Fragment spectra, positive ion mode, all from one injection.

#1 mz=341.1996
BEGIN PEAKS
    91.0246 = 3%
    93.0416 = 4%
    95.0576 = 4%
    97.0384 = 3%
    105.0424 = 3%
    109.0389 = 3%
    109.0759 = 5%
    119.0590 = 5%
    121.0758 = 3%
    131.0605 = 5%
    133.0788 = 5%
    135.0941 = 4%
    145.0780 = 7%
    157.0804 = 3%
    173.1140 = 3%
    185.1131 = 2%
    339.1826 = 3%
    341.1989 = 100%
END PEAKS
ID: Fragments with one fitting formula: 131.0605 C8H7N2+, 121.0758 C7H9N2+, 109.0759 C6H9N2+. tR 206 s.

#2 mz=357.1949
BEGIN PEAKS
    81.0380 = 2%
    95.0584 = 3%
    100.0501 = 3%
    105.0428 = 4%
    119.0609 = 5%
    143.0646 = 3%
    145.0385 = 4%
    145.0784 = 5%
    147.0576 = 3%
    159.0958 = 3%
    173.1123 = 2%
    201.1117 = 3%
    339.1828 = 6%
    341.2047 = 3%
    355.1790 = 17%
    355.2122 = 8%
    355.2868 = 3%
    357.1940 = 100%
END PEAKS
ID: Mass differences fit H2O to 339.1828. Fragments with one fitting formula: 119.0609 C7H7N2+, 100.0501 C3H6N3O+. tR 206 s.

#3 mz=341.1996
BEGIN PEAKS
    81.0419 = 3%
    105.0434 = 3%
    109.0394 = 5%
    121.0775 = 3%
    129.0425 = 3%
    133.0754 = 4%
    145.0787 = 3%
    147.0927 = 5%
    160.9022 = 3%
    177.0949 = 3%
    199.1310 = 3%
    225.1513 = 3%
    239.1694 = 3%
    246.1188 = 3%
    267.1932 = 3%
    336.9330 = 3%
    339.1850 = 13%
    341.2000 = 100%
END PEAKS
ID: Fragments with one fitting formula: 133.0754 C8H9N2+, 109.0394 C5H5N2O+. tR 80 s.

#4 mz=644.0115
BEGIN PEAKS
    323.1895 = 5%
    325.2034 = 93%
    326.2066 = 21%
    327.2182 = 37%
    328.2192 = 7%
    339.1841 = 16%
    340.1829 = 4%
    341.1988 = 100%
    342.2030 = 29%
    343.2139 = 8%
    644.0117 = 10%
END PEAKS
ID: Reads as inorganic or metal-containing ion. This scan alone may not settle the call. tR 8 s.

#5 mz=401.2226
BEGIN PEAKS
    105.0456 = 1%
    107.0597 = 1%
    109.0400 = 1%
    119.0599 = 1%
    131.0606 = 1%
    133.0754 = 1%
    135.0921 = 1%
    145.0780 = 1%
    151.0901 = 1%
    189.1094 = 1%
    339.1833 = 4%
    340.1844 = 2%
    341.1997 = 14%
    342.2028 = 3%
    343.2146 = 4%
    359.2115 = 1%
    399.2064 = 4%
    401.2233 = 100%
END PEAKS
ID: Mass differences fit C2H4O2 to 341.1997. Fragments with one fitting formula: 135.0921 C8H11N2+, 131.0606 C8H7N2+, 119.0599 C7H7N2+, 109.0400 C5H5N2O+. tR 231 s.

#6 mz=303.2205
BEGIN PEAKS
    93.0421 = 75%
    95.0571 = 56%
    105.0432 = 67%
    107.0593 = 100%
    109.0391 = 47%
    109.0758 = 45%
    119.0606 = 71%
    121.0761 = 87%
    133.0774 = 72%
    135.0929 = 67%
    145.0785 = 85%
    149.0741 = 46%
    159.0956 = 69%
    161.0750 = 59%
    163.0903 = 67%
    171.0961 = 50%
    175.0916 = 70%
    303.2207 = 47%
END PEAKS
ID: No confident match or formula. tR 37 s.

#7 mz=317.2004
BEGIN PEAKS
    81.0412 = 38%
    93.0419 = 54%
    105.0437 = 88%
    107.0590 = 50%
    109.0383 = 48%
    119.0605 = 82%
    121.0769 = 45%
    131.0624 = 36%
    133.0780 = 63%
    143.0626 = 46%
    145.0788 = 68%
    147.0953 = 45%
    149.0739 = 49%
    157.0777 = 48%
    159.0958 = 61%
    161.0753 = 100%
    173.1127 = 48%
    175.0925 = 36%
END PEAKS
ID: Fragments with one fitting formula: 119.0605 C7H7N2+. tR 180 s.

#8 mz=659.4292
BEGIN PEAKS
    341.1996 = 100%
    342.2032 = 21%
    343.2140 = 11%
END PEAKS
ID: Ion formula probably C40H60NaO6+. This scan alone may not settle the call. Much of the strong signal is not assigned to this ion. tR 207 s.

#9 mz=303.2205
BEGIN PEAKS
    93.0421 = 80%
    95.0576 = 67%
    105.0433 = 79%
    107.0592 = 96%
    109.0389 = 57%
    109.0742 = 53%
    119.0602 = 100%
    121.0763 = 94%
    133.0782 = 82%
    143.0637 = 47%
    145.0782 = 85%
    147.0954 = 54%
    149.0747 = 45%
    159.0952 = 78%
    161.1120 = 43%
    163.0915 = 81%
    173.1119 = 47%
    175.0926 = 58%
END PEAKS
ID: No annotation. tR 189 s.

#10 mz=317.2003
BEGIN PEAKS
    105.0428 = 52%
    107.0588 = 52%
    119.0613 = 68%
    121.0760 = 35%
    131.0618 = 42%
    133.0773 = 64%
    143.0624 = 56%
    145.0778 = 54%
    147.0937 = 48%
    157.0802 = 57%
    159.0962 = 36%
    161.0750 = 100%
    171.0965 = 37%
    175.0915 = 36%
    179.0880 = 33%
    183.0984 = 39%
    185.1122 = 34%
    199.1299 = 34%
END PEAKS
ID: Fragments with one fitting formula: 121.0760 C7H9N2+. tR 139 s.

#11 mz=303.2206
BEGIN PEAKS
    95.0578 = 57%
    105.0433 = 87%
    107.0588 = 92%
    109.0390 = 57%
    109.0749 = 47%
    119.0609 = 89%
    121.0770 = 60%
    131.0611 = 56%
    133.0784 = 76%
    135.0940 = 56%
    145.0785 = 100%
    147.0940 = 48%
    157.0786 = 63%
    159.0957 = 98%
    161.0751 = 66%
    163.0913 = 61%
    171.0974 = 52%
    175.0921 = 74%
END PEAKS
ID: Unassigned. tR 153 s.

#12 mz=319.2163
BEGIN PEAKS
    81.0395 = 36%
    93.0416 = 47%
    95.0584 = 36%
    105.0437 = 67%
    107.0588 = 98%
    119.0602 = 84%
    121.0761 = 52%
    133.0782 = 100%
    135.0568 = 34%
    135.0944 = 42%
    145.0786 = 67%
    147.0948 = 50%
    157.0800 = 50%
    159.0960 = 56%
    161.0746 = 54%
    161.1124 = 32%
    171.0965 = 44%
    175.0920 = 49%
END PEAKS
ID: Fragments with one fitting formula: 121.0761 C7H9N2+, 119.0602 C7H7N2+. tR 221 s.

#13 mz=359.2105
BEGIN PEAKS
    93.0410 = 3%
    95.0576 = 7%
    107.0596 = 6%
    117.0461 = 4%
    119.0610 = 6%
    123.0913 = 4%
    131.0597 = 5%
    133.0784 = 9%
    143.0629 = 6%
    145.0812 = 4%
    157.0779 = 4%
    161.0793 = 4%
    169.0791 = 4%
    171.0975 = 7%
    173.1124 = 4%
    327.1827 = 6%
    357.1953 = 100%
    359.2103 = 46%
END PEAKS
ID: Ion formula probably C22H28N2NaO+. Another ion of the same compound would help confirm this. tR 203 s.

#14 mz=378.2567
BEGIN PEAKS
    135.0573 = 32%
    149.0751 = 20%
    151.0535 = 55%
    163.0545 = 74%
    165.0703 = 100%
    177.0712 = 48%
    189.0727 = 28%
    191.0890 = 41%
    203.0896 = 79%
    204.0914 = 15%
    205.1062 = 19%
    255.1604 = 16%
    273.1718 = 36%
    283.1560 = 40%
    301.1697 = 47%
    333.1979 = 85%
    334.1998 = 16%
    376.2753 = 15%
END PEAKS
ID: Mass differences fit C2H7N to 333.1979. Fragments with one fitting formula: 165.0703 C13H9+, 163.0545 C13H7+. tR 195 s.

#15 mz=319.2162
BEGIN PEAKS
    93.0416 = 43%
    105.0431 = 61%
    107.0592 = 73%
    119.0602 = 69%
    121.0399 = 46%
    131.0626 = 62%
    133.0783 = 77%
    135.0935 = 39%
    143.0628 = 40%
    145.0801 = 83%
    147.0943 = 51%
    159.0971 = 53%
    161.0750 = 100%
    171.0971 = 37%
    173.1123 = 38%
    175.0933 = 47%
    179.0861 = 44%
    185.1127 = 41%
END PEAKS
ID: Fragments with one fitting formula: 119.0602 C7H7N2+. tR 154 s.

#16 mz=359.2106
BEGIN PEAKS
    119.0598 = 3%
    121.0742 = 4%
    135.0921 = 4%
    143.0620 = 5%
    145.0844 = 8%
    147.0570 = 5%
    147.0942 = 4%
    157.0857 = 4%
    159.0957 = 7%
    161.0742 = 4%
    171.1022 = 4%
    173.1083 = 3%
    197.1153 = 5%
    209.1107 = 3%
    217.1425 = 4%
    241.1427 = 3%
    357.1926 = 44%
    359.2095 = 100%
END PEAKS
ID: Fragments with one fitting formula: 157.0857 C8H13O3+, 135.0921 C8H11N2+. tR 99 s.

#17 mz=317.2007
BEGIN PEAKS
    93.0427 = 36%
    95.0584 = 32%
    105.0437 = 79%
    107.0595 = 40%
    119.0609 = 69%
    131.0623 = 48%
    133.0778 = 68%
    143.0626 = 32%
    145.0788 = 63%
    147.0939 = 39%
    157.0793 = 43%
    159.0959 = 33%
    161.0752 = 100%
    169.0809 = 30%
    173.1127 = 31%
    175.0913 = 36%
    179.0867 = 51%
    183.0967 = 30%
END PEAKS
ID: Fragments with one fitting formula: 119.0609 C7H7N2+. tR 9 s.

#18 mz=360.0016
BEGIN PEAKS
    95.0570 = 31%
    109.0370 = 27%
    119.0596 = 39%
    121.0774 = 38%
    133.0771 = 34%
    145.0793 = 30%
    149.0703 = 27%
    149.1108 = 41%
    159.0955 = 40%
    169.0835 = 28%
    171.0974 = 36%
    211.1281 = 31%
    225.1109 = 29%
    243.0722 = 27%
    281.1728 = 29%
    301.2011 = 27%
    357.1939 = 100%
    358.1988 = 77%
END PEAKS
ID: Not annotated. tR 66 s.

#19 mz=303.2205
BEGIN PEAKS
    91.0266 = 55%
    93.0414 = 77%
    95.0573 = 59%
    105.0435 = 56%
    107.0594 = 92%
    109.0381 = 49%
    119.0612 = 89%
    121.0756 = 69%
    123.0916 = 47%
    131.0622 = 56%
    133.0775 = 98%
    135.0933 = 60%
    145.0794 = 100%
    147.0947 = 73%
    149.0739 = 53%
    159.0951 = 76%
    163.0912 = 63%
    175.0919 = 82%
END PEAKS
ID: Unassigned. tR 116 s.

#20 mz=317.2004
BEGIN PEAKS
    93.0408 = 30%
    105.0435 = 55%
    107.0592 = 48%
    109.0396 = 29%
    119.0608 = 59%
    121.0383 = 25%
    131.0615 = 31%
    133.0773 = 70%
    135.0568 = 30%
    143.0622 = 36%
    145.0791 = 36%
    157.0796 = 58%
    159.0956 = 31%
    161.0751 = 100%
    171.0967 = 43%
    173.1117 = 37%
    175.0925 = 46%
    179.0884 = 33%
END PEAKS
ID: Fragments with one fitting formula: 119.0608 C7H7N2+, 109.0396 C5H5N2O+. tR 60 s.

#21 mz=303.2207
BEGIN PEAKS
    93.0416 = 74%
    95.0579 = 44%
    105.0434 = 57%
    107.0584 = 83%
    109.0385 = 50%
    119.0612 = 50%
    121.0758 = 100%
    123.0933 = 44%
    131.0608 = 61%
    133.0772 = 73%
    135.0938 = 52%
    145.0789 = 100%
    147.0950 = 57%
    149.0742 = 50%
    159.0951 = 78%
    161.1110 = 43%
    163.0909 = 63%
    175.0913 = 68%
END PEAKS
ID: No annotation. tR 77 s.

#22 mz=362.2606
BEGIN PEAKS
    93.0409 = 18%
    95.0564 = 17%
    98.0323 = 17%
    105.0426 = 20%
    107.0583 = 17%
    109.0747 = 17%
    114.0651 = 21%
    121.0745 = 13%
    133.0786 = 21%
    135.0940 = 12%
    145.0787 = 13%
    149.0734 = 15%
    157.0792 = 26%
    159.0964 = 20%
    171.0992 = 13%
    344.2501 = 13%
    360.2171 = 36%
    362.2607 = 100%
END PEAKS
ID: Mass differences fit H2O to 344.2501. tR 155 s.

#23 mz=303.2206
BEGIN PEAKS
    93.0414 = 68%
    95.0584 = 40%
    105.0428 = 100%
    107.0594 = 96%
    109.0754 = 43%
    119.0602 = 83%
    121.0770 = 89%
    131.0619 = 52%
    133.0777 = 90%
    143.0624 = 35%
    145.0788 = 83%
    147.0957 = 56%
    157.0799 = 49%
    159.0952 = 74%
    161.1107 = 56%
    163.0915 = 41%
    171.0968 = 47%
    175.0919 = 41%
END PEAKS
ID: Unknown. tR 233 s.

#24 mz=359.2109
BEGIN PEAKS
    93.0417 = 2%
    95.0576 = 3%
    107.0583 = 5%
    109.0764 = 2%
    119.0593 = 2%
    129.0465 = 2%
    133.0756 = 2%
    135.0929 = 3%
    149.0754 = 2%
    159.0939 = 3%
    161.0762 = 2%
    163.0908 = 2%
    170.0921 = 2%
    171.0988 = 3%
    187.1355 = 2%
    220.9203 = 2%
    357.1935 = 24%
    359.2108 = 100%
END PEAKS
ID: Fragments with one fitting formula: 170.0921 C7H12N3O2+, 133.0756 C8H9N2+, 109.0764 C6H9N2+. tR 172 s.

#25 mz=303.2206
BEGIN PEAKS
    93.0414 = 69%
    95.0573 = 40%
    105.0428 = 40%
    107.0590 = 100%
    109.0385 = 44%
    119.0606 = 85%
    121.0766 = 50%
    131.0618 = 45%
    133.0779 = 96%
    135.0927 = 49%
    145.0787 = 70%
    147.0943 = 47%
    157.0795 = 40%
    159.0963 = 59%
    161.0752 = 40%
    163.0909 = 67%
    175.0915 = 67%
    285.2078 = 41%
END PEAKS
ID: Unknown. tR 3 s.

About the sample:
Sample origin: Sarcophyton glaucum
MS platform: maXis
Sample metadata: latitude and longitude as deposited: 7.21 N, 134.38 E; extract: dichloromethane-methanol (1:1); method: C18 reverse phase, ESI positive, maXis; strain: S. glaucum clade F; setting: Neco Channel; material: soft coral crude extract
Dataset: Sarcophyton coral samples from Palau
